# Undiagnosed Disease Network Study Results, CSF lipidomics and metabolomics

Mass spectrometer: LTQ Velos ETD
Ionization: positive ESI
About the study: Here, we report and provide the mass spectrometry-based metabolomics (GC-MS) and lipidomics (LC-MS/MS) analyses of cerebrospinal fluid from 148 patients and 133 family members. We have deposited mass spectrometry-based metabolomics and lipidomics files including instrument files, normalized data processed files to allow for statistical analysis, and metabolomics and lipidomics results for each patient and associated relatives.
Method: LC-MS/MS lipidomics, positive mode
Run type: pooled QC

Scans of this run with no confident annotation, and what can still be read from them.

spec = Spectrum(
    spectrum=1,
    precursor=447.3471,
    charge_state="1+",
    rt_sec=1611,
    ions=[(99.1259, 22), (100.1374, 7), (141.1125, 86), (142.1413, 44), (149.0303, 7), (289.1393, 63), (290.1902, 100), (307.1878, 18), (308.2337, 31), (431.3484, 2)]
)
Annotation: Best ion formula, uncertain: C28H47O4+. Some main peaks are unassigned, so the spectrum may be mixed.

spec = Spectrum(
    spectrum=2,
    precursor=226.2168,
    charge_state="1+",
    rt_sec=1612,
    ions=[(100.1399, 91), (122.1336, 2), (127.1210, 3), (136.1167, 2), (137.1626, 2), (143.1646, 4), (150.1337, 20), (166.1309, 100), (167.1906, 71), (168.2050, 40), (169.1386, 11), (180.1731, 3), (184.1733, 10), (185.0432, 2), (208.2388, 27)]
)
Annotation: Best ion formula, uncertain: C14H28NO+. A better scan would help confirm this.

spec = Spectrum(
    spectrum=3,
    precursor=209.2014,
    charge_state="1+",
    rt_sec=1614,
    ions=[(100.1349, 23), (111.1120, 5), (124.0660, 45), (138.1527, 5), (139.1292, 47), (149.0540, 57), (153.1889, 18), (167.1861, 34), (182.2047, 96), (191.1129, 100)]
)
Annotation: Best ion formula, uncertain: C13H25N2+. A better scan would help confirm this.

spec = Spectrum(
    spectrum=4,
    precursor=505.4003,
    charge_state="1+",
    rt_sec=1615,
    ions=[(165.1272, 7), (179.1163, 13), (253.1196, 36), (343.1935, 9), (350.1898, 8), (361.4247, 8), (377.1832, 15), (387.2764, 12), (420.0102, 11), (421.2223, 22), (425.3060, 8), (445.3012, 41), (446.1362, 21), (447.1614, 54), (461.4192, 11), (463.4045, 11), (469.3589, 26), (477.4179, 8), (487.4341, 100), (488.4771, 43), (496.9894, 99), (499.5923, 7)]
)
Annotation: Best ion formula, uncertain: C30H53N2O4+. A better scan would help confirm this.

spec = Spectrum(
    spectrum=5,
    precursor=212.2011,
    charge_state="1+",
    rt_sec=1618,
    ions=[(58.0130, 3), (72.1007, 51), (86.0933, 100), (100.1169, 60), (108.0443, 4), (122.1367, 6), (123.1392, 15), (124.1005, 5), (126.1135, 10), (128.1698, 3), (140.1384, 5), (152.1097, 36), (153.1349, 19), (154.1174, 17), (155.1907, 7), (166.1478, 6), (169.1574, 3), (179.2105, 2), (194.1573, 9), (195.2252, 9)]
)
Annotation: Best ion formula, uncertain: C13H26NO+. A better scan would help confirm this. Some main peaks are unassigned, so the spectrum may be mixed.

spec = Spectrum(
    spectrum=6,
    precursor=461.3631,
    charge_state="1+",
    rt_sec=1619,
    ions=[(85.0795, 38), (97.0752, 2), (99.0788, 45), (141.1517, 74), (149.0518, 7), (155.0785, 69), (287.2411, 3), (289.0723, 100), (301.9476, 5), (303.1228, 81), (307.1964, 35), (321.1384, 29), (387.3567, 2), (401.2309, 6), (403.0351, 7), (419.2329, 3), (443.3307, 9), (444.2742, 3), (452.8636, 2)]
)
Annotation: Best ion formula, uncertain: C29H49O4+. Another ion of the same compound would help confirm this. Some main peaks are unassigned, so the spectrum may be mixed.

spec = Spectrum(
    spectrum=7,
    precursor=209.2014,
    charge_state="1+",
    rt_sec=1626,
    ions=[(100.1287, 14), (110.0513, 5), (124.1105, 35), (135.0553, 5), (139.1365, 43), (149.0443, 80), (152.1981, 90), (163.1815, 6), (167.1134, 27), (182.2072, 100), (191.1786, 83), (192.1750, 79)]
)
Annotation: Best ion formula, uncertain: C13H25N2+. A better scan would help confirm this.

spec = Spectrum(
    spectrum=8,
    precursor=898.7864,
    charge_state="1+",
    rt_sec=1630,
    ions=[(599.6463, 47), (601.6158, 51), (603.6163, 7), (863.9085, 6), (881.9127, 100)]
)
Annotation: The ion is C57H104NO6+. A better scan would help confirm this. Some main peaks are unassigned, so the spectrum may be mixed.

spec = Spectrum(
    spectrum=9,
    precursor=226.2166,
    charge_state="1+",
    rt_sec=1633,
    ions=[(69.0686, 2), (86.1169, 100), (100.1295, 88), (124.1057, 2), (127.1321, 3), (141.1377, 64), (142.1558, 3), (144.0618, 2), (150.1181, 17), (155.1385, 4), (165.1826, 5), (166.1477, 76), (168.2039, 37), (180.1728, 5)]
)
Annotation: Best ion formula, uncertain: C14H28NO+. A better scan would help confirm this.

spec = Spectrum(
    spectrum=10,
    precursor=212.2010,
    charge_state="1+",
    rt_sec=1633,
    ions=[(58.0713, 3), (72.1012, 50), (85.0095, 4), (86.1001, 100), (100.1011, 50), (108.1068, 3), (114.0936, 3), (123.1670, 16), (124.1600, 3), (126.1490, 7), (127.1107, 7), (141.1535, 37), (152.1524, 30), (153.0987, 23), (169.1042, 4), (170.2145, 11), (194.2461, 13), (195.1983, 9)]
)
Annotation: Best ion formula, uncertain: C13H26NO+. A better scan would help confirm this. Some main peaks are unassigned, so the spectrum may be mixed.

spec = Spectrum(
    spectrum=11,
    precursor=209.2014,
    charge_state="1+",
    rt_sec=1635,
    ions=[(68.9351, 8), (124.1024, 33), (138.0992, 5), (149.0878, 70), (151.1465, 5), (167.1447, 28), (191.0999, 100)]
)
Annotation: Best ion formula, uncertain: C13H25N2+. A better scan would help confirm this.

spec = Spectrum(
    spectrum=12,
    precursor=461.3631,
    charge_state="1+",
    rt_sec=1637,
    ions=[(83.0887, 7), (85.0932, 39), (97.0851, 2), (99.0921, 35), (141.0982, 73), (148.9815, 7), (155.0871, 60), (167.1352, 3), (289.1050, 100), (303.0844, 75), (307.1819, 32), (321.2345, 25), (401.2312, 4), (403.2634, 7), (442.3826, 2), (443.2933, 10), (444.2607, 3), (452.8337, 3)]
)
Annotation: Best ion formula, uncertain: C29H49O4+. Another ion of the same compound would help confirm this. Some main peaks are unassigned, so the spectrum may be mixed.

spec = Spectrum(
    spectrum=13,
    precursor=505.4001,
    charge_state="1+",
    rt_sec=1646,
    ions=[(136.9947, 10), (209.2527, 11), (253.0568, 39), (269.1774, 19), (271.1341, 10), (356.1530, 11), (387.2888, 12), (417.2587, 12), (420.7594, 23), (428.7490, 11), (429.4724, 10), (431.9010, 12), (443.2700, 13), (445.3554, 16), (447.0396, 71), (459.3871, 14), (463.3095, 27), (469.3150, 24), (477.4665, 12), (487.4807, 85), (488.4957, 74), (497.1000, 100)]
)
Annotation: Best ion formula, uncertain: C30H53N2O4+. A better scan would help confirm this.

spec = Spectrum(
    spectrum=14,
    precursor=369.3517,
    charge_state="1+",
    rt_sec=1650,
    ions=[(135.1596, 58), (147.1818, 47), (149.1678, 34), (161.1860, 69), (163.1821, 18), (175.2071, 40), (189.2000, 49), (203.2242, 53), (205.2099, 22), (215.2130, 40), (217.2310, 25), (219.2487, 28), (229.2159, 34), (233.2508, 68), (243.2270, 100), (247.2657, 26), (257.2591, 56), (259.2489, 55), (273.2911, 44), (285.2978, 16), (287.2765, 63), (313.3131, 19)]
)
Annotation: The ion is C27H45+. A better scan would help confirm this. Some main peaks are unassigned, so the spectrum may be mixed.

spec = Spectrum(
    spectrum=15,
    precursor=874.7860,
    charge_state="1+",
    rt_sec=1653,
    ions=[(575.5771, 89, "C39H75O2+"), (577.5109, 66), (601.5443, 100, "C39H71NO3+•"), (603.5287, 12), (839.7686, 8), (857.7656, 61)]
)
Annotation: Best ion formula, uncertain: C55H104NO6+.

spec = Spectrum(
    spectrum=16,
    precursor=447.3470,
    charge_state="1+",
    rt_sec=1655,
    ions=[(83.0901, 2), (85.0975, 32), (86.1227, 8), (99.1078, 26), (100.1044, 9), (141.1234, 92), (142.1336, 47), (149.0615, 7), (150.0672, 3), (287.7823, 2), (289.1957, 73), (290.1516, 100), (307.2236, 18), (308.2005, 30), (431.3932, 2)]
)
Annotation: C28H47O4+; most likely C28H46O4 as [M+H]+. No structure assigned. Some main peaks are unassigned, so the spectrum may be mixed.

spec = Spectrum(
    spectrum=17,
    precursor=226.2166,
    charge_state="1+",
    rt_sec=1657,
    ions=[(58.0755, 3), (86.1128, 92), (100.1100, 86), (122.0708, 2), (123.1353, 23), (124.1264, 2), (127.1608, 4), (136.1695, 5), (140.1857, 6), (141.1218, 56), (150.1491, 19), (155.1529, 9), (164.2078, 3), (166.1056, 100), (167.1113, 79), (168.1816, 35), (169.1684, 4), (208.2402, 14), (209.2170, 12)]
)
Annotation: Best ion formula, uncertain: C14H28NO+. A better scan would help confirm this. Some main peaks are unassigned, so the spectrum may be mixed.

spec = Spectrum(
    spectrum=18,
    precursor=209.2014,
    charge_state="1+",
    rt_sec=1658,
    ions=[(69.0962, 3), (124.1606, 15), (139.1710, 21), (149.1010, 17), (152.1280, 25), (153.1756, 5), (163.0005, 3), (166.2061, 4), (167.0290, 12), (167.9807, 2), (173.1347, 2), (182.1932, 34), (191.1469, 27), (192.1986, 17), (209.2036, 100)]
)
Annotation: The ion is C13H25N2+. A better scan would help confirm this.

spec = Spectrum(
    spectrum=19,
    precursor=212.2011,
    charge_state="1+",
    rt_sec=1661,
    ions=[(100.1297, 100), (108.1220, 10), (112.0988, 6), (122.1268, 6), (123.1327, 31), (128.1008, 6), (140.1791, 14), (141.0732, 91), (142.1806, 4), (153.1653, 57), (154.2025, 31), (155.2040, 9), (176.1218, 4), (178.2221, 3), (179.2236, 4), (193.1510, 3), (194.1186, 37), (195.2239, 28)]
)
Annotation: Best ion formula, uncertain: C13H26NO+. A better scan would help confirm this.

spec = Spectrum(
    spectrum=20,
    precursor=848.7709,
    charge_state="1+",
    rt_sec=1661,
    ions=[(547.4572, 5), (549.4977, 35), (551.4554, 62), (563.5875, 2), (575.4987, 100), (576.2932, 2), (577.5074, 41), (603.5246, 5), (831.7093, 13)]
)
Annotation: The ion is C53H102NO6+.

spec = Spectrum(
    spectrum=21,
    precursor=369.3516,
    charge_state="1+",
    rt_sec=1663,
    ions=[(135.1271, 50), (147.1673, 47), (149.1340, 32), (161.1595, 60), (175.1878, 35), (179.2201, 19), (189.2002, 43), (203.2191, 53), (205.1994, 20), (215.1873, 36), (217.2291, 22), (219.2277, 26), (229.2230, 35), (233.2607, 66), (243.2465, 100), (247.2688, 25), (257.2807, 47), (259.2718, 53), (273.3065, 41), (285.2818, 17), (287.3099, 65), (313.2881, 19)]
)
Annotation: The ion is C27H45+. A better scan would help confirm this. Some main peaks are unassigned, so the spectrum may be mixed.

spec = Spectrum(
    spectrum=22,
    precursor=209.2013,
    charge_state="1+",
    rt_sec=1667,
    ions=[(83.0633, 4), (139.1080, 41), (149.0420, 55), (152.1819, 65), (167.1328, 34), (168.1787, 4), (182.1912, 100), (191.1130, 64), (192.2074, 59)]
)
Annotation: Best ion formula, uncertain: C13H25N2+.
